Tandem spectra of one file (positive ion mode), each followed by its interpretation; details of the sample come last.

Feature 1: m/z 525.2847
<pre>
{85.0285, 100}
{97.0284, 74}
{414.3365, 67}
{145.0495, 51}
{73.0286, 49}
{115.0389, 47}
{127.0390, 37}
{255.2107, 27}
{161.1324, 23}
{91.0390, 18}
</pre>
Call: Low-mass fragments fit 161.1324 C12H17+, 127.0390 C6H7O3+, 115.0389 C5H7O3+, 97.0284 C5H5O2+, 91.0390 C3H7O3+, 85.0285 C4H5O2+, 73.0286 C3H5O2+. No formula scored well. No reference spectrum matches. Retention time: 8.4 min.

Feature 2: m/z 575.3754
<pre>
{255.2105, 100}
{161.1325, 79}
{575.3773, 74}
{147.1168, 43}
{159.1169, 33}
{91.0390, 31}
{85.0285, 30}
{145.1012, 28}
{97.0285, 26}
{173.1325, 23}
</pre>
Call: Low-mass fragments fit 173.1325 C13H17+, 161.1325 C12H17+, 159.1169 C12H15+, 147.1168 C11H15+, 145.1012 C11H13+, 97.0285 C5H5O2+, 91.0390 C3H7O3+, 85.0285 C4H5O2+. No formula scored well. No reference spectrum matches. Retention time: 8.4 min.

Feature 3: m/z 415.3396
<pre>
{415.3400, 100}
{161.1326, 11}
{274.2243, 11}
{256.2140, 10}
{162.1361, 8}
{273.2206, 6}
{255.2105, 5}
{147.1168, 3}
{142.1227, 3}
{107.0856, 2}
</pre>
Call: Tentative composition C27H44NO2+. What was isolated is the M+1 isotope of that ion. Estimated probability 0.89. Retention time: 8.4 min.

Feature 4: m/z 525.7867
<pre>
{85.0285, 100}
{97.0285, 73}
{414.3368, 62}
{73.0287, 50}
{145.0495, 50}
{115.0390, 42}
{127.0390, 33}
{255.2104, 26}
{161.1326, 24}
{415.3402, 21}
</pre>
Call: Low-mass fragments fit 161.1326 C12H17+, 127.0390 C6H7O3+, 115.0390 C5H7O3+, 97.0285 C5H5O2+, 85.0285 C4H5O2+, 73.0287 C3H5O2+. No formula scored well. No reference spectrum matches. Retention time: 8.4 min.

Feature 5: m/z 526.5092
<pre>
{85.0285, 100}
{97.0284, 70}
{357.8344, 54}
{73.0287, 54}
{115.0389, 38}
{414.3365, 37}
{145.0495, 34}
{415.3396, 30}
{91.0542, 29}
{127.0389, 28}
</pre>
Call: Low-mass fragments fit 127.0389 C6H7O3+, 115.0389 C5H7O3+, 97.0284 C5H5O2+, 91.0542 C7H7+, 85.0285 C4H5O2+, 73.0287 C3H5O2+. No formula scored well. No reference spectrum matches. Retention time: 8.4 min.

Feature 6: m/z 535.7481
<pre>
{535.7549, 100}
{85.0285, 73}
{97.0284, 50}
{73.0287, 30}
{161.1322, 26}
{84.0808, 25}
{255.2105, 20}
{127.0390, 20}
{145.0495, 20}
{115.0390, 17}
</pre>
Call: Low-mass fragments fit 161.1322 C12H17+, 127.0390 C6H7O3+, 115.0390 C5H7O3+, 97.0284 C5H5O2+, 85.0285 C4H5O2+, 84.0808 C5H10N+, 73.0287 C3H5O2+. No formula scored well. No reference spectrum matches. Retention time: 8.4 min.

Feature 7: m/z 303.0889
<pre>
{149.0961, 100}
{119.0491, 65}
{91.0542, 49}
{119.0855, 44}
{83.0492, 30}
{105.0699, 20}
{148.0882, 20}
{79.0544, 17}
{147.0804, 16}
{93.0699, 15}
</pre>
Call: Tentative formulas, best first: C13H19O6S+ 0.78; C16H16ClN2O2+ 0.20. If right, neutral C13H18O6S, [M+H]+. Under C13H19O6S+: fragments: 149.0961 C10H13O+, 147.0804 C10H11O+, 119.0855 C9H11+, 119.0491 C8H7O+, 105.0699 C8H9+, 93.0699 C7H9+, 91.0542 C7H7+, 83.0492 C5H7O+, 79.0544 C6H7+. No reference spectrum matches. Retention time: 8.5 min.

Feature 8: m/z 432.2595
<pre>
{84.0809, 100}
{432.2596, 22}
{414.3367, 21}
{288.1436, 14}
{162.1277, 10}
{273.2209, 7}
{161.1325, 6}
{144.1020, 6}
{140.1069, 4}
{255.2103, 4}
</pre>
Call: Low-mass fragments fit 162.1277 C11H16N+, 161.1325 C12H17+, 144.1020 C7H14NO2+, 84.0809 C5H10N+. Tentative formulas, best first: C21H38NO8+ 0.48. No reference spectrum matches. Retention time: 8.5 min.

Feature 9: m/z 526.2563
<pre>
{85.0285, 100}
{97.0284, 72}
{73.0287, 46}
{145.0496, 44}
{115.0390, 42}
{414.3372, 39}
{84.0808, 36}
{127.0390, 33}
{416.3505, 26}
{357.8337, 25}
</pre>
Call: Low-mass fragments fit 127.0390 C6H7O3+, 115.0390 C5H7O3+, 97.0284 C5H5O2+, 85.0285 C4H5O2+, 84.0808 C5H10N+, 73.0287 C3H5O2+. No formula scored well. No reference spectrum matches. Retention time: 8.5 min.

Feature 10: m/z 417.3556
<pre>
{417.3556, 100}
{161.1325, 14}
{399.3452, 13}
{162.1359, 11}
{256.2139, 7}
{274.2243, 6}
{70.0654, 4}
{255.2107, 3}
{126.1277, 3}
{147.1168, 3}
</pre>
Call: Tentatively Tomatidine, CC1CCC2(NC1)OC1CC3C4CCC5CC(O)CCC5(C)C4CCC3(C)C1C2C (C27H45NO2, [M+H]+). What was isolated is the M+1 isotope of that ion. Estimated probability 0.53. Retention time: 8.5 min.

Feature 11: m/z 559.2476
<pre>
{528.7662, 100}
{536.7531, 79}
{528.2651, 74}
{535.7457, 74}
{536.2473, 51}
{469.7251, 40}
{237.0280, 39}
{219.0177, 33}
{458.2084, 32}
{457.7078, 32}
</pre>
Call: No formula scored well. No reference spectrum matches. Retention time: 8.5 min.

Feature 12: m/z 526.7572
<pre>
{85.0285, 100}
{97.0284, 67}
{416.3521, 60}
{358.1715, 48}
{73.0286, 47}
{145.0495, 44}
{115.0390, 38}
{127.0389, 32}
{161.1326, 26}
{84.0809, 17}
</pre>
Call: Low-mass fragments fit 161.1326 C12H17+, 127.0389 C6H7O3+, 115.0390 C5H7O3+, 97.0284 C5H5O2+, 85.0285 C4H5O2+, 84.0809 C5H10N+, 73.0286 C3H5O2+. No formula scored well. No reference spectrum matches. Retention time: 8.5 min.

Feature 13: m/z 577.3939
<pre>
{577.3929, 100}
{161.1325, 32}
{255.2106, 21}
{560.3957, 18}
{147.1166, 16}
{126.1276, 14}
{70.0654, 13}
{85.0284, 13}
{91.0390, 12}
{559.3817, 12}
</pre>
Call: Likely formula C33H53NO7 ([M+H]+, ion C33H54NO7+). What was isolated is the M+1 isotope of that ion. Estimated probability 0.85. Retention time: 8.6 min.

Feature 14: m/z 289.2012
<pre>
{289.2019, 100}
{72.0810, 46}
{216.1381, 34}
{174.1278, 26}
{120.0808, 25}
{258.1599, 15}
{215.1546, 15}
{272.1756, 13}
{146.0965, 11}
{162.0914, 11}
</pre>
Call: Mass differences fit NH3 to 272.1756, CH5N to 258.1599. Tentative formulas, best first: C16H25N4O+ 0.75. If right, neutral C16H24N4O, [M+H]+. Under C16H25N4O+: assigned ions: 272.1756 C16H22N3O+, 258.1599 C15H20N3O+, 216.1381 C14H18NO+, 215.1546 C14H19N2+, 174.1278 C12H16N+, 162.0914 C10H12NO+, 146.0965 C10H12N+, 120.0808 C8H10N+, 72.0810 C4H10N+. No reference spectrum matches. Retention time: 8.6 min.

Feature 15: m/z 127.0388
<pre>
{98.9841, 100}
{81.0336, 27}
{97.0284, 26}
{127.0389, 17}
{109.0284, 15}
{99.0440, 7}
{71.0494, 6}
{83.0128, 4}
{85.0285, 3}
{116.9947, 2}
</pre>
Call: Ion formula C6H7O3+; adduct and structure open. May be an in-source fragment. Some main peaks are unassigned, so the spectrum may be mixed. Retention time: 8.6 min.

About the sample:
Source: Solanum lycopersicum
Instrument: Q Exactive
Material: Seedling
Method: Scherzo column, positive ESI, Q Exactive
Extract: methanol-water (1:1)
Time: 48h
Project: Tomato Endophyte Positive Mode
